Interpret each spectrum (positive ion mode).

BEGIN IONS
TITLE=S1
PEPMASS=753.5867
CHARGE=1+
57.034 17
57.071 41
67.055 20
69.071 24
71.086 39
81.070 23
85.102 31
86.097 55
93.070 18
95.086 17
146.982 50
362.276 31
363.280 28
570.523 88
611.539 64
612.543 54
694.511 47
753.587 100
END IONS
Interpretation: Probably SM 36:1;O2, C41H83N2O6P, as [M+Na]+. Estimated probability 0.79. RT 14.7 min.
Peaks: m/z 57.034 C3H5O+ | m/z 57.071 C4H9+ | m/z 67.055 C5H7+ | m/z 69.071 C5H9+ | m/z 71.086 C5H11+ | m/z 81.070 C6H9+ | m/z 85.102 C6H13+ | m/z 86.097 C5H12N+ | m/z 93.070 C7H9+ | m/z 95.086 C7H11+ | m/z 570.523 C36H69NNaO2+ | m/z 753.587 C41H83N2NaO6P+ (precursor)

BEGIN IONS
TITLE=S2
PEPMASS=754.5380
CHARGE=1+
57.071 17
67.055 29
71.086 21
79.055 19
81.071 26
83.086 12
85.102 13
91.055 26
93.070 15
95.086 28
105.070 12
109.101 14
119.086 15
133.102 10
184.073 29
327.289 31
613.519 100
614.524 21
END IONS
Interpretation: Ion formula C42H77NO8P+; adduct and structure open. Likely class: Glycerophospholipids. Estimated probability 1.00. RT 14.6 min.
Peaks: m/z 57.071 C4H9+ | m/z 67.055 C5H7+ | m/z 71.086 C5H11+ | m/z 79.055 C6H7+ | m/z 81.071 C6H9+ | m/z 83.086 C6H11+ | m/z 85.102 C6H13+ | m/z 91.055 C7H7+ | m/z 93.070 C7H9+ | m/z 95.086 C7H11+ | m/z 105.070 C8H9+ | m/z 109.101 C8H13+ | m/z 119.086 C9H11+ | m/z 133.102 C10H13+ | m/z 184.073 C5H15NO4P+

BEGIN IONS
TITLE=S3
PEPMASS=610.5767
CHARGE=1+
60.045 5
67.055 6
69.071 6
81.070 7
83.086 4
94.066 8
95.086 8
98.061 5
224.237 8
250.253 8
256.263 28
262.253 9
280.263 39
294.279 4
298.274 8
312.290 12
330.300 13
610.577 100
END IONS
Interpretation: Tentative composition C38H76NO4+. RT 14.6 min.

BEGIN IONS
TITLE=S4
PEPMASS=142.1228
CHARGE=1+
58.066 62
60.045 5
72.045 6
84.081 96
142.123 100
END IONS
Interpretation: C8H16NO+; most likely C8H15NO as [M+H]+. No structure assigned. Estimated probability 0.72. RT 14.6 min.
Peaks: m/z 58.066 C3H8N+ loss of C5H8O | m/z 60.045 C2H6NO+ loss of C6H10 | m/z 72.045 C3H6NO+ loss of C5H10 | m/z 84.081 C5H10N+ loss of C3H6O | m/z 142.123 C8H16NO+ (precursor)

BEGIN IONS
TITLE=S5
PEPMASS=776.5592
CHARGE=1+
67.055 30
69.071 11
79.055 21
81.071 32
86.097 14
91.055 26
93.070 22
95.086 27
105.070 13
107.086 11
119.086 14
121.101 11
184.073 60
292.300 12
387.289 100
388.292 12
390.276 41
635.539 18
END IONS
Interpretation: Ion formula C45H79NO7P+; adduct and structure open. Likely class: Glycerophospholipids. Estimated probability 0.95. RT 14.7 min.
Peaks: m/z 67.055 C5H7+ | m/z 69.071 C5H9+ | m/z 79.055 C6H7+ | m/z 81.071 C6H9+ | m/z 86.097 C5H12N+ | m/z 91.055 C7H7+ | m/z 93.070 C7H9+ | m/z 95.086 C7H11+ | m/z 105.070 C8H9+ | m/z 107.086 C8H11+ | m/z 119.086 C9H11+ | m/z 121.101 C9H13+ | m/z 184.073 C5H15NO4P+ | m/z 292.300 C20H38N+

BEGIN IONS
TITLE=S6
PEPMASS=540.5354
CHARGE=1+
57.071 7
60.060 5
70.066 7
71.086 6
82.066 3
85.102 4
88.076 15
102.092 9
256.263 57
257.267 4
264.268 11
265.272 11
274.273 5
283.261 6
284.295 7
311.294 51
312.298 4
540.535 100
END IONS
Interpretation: Ion formula C34H70NO3+; adduct and structure open. RT 14.6 min.

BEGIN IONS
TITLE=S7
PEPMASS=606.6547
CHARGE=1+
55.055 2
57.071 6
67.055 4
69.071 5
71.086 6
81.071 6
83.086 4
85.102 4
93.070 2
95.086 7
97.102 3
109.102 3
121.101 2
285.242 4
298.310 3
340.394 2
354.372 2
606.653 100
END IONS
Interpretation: Tentative composition C41H84NO+. Estimated probability 0.51. RT 14.6 min.
Peaks: m/z 55.055 C4H7+ | m/z 57.071 C4H9+ | m/z 67.055 C5H7+ | m/z 69.071 C5H9+ | m/z 71.086 C5H11+ | m/z 81.071 C6H9+ | m/z 83.086 C6H11+ | m/z 85.102 C6H13+ | m/z 93.070 C7H9+ | m/z 95.086 C7H11+ | m/z 97.102 C7H13+ | m/z 109.102 C8H13+ | m/z 121.101 C9H13+ | m/z 340.394 C23H50N+ | m/z 606.653 C41H84NO+ (precursor)

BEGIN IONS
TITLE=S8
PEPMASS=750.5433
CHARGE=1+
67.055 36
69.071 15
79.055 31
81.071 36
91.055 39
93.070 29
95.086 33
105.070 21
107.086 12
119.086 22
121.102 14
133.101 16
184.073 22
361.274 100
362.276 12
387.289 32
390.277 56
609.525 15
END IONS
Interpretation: Ion formula C43H77NO7P+; adduct and structure open. Likely class: Glycerophospholipids. Estimated probability 0.96. RT 14.6 min.
Peaks: m/z 67.055 C5H7+ | m/z 69.071 C5H9+ | m/z 79.055 C6H7+ | m/z 81.071 C6H9+ | m/z 91.055 C7H7+ | m/z 93.070 C7H9+ | m/z 95.086 C7H11+ | m/z 105.070 C8H9+ | m/z 107.086 C8H11+ | m/z 119.086 C9H11+ | m/z 121.102 C9H13+ | m/z 133.101 C10H13+ | m/z 184.073 C5H15NO4P+ | m/z 390.277 C24H38O4+•

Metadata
Organism: Homo sapiens
Mass spectrometer: Q-Exactive MS
Study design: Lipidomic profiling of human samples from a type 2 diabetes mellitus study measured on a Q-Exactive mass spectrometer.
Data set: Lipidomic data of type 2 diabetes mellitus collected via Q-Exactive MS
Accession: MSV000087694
